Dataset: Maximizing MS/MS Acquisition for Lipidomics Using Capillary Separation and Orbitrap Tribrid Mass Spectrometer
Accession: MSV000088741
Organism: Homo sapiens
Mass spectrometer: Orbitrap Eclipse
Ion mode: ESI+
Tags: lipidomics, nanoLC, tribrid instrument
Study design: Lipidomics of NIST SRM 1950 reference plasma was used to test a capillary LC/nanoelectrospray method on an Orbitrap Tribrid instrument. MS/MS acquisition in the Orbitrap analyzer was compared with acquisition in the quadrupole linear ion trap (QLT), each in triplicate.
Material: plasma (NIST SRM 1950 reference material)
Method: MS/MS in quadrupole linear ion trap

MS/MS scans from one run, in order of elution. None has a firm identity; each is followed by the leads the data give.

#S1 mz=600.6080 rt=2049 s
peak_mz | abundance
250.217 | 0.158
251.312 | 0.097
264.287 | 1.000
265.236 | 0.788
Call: Tentative composition C41H78NO+. Another ion of the same compound would help confirm this. Some main peaks are unassigned, so the spectrum may be mixed.

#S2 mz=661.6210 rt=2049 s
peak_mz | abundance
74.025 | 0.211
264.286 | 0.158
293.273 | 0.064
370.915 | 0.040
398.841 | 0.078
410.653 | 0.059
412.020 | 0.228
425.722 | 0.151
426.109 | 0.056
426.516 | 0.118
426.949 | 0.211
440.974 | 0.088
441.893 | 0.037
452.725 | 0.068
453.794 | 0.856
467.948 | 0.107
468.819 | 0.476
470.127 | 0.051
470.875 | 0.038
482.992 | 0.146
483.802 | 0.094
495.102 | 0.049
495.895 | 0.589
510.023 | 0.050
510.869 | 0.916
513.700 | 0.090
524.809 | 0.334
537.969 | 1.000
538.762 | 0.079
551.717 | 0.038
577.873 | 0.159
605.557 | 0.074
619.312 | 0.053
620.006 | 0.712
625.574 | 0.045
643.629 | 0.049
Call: Likely inorganic or metal-containing ion. (p = 0.65)

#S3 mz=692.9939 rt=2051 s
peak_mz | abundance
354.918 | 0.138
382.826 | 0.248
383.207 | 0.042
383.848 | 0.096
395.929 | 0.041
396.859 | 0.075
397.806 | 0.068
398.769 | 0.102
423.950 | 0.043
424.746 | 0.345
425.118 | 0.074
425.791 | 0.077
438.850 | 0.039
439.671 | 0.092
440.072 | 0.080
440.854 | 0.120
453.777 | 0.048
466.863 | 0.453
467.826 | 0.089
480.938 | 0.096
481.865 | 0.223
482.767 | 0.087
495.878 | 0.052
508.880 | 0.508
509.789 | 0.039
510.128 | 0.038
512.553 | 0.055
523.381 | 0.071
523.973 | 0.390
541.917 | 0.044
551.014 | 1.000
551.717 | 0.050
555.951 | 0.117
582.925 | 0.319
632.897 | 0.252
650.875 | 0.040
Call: Likely inorganic or metal-containing ion. (p = 0.65)

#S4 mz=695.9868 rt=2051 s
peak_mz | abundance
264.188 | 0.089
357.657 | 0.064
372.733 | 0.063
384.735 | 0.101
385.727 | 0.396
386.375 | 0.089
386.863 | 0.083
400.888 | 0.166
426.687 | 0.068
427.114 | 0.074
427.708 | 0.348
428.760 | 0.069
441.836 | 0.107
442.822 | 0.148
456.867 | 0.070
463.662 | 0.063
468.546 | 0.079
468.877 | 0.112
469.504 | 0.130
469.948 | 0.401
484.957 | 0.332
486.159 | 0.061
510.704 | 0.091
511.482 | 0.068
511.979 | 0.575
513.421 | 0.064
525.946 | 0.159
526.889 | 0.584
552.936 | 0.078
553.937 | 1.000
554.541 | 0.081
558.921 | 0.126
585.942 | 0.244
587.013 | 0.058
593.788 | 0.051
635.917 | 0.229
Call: Likely inorganic or metal-containing ion. (p = 0.65)

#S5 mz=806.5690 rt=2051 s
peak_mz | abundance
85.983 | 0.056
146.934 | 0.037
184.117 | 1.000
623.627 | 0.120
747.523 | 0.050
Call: Tentative composition C46H81NO8P+. This scan alone may not settle the call. Some main peaks are unassigned, so the spectrum may be mixed.

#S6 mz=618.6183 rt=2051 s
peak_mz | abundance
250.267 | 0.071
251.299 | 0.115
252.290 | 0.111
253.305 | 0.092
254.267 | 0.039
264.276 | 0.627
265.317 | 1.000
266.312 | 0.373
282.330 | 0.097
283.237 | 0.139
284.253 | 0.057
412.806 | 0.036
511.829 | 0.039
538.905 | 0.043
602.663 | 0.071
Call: Tentative composition C41H80NO2+. This scan alone may not settle the call. Some main peaks are unassigned, so the spectrum may be mixed.

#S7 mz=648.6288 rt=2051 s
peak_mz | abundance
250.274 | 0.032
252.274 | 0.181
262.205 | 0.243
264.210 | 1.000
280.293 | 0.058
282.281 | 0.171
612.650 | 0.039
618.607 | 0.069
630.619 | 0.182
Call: Tentative composition C42H82NO3+.

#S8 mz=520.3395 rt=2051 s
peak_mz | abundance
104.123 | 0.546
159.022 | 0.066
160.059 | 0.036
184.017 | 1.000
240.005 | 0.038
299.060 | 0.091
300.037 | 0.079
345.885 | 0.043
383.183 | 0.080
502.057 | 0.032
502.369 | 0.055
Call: Composition C26H51NO7P+; not identified further. This scan alone may not settle the call.

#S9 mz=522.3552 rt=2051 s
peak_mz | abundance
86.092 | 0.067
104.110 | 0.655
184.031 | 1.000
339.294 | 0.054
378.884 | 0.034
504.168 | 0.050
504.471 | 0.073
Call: Tentative composition C26H53NO7P+. Class: Glycerophospholipids. (p = 0.82)

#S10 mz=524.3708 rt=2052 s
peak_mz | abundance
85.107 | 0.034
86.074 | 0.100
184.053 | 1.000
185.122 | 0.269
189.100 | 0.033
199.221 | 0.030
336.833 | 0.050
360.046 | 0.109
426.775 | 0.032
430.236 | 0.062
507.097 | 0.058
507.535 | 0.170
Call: Composition C26H55NO7P+; not identified further. This scan alone may not settle the call.

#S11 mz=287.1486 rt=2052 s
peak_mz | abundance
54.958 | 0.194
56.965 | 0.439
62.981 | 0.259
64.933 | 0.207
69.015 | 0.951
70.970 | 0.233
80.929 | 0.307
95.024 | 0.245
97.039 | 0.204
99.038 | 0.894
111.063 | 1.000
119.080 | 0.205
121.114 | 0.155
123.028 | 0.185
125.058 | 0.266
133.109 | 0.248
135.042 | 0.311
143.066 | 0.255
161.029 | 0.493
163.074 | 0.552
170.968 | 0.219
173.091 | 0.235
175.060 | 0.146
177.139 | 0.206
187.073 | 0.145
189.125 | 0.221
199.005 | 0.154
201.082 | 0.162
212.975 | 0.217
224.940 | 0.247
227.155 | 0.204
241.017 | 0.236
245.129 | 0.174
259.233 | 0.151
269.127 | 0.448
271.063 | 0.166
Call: No confident match or formula.

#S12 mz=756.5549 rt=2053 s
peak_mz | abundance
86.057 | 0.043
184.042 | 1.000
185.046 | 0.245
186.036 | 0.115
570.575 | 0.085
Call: Tentative composition C42H79NO8P+. This scan alone may not settle the call.

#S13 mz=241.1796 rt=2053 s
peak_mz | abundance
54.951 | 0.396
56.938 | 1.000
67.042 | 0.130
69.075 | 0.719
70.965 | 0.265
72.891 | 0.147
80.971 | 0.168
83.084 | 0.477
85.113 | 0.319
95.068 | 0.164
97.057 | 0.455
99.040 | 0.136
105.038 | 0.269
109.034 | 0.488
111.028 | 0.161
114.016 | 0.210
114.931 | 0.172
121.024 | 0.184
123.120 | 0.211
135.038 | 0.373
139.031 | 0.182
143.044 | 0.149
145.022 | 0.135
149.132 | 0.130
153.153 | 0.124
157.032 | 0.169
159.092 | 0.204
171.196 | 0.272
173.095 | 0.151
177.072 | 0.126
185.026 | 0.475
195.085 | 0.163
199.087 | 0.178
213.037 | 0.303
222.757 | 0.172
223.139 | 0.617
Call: Unassigned.

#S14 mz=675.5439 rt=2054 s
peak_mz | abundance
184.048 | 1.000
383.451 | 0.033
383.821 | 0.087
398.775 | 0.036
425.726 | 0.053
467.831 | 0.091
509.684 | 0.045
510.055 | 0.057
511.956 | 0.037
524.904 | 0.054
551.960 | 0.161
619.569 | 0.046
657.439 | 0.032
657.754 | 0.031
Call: Tentative composition C37H76N2O6P+.

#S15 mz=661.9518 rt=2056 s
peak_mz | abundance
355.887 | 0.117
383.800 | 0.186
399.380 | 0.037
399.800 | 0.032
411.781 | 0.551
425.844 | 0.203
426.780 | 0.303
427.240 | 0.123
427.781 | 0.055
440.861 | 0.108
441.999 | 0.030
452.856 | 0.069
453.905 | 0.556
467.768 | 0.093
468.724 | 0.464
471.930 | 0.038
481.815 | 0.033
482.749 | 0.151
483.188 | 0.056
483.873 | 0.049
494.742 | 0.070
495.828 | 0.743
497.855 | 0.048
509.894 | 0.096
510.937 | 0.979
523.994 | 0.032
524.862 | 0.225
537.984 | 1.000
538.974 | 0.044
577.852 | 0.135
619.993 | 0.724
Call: Likely inorganic or metal-containing ion. (p = 0.65)

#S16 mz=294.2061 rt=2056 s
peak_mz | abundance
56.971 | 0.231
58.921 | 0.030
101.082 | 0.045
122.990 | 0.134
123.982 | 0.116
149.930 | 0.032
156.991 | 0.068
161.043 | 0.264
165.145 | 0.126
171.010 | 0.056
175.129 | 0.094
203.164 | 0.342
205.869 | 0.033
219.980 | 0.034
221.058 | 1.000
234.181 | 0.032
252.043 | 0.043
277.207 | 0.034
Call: Tentative composition C17H28NO3+. Some main peaks are unassigned, so the spectrum may be mixed.
